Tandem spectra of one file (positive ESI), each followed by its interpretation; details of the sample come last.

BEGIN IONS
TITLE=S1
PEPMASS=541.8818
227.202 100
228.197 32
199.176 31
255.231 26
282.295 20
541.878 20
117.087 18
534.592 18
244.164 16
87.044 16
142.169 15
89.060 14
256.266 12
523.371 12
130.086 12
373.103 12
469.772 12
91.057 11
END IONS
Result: Small ions: 130.086 C6H12NO2+, 89.060 C4H9O2+, 87.044 C4H7O2+. Observed at 518 s.

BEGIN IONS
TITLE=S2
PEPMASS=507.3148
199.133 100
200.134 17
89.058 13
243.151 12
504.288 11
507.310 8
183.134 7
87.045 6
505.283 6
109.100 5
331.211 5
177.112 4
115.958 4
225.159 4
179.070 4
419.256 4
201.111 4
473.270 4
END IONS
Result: Small ions: 109.100 C8H13+, 87.045 C4H7O2+. Observed at 251 s.

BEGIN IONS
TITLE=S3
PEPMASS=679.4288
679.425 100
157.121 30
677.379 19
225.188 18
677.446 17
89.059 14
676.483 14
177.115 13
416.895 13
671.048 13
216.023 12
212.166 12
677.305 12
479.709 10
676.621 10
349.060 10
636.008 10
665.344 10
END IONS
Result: Small ions: 89.059 C4H9O2+. Observed at 288 s.

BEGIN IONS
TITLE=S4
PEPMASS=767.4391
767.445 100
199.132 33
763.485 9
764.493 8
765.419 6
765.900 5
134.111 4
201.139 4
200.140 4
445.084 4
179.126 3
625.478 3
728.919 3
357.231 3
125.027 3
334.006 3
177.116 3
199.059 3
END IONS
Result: Unassigned. Observed at 263 s.

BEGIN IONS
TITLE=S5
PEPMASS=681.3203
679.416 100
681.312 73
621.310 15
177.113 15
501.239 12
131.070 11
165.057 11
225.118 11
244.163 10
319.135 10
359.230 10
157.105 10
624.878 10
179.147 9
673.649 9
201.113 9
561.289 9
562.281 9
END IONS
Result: Small ions: 131.070 C6H11O3+. Observed at 346 s.

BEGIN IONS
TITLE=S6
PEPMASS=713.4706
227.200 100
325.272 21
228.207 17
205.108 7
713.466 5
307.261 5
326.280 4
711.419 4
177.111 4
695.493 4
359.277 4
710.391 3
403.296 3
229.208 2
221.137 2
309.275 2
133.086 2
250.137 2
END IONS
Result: [M+H]+ of C35H68O14; a weak lead is CCCCCCCCCCCC(=O)OCCOCCOCCOCCOCCOCCOCCOCCOCCOCCOCCC(=O)O or something close to it. Estimated probability 0.50. Observed at 399 s.
Peak formulas, by exact mass: 205.108 C9H17O5+ | 227.200 C14H27O2+ | 307.261 C20H35O2+ | 325.272 C20H37O3+ | 713.466 C35H69O14+ precursor
Candidates for C35H68O14 [M+H]+, with the chance of each: CCCCCCCCCCCC(=O)OCCOCCOCCOCCOCCOCCOCCOCCOCCOCCOCCC(=O)O, p=42% | CCCCCCCCCCCC(=O)OCCOCCOCCOCCOCCOCCOCCOCCOCCOCCOCC(=O)OC, p=27% | other, p=31%

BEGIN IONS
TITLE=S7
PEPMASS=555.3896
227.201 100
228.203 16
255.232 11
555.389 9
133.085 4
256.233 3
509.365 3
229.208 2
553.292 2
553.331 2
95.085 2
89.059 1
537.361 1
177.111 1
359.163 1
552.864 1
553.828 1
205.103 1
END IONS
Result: Tentative formulas, best first: C31H55O8+, score 0.40. Observed at 404 s.

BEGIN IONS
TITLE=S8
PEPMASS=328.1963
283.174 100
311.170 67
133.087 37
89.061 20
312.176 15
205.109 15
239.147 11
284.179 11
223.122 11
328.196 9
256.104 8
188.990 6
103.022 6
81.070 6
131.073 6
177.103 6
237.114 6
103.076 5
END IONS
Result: Ion formula probably C13H30NO8+. Another ion of the same compound would help confirm this. Estimated probability 0.88. Observed at 161 s.
Peak formulas, by exact mass: 81.070 C6H9+ | 103.076 C5H11O2+ | 239.147 C10H23O6+ (loss of C3H7NO2) | 256.104 C8H18NO8+ (loss of C5H12) | 283.174 C12H27O7+ (loss of CH3NO) | 311.170 C13H27O8+ (loss of NH3) | 328.196 C13H30NO8+ precursor

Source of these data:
Source: Homo sapiens
Instrument: maXis impact HD
Material: stool (fecal swab)
Method: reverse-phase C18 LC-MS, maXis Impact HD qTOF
Extract: 90% ethanol-water
Dataset: American Gut Phase 1 - Metabolomics
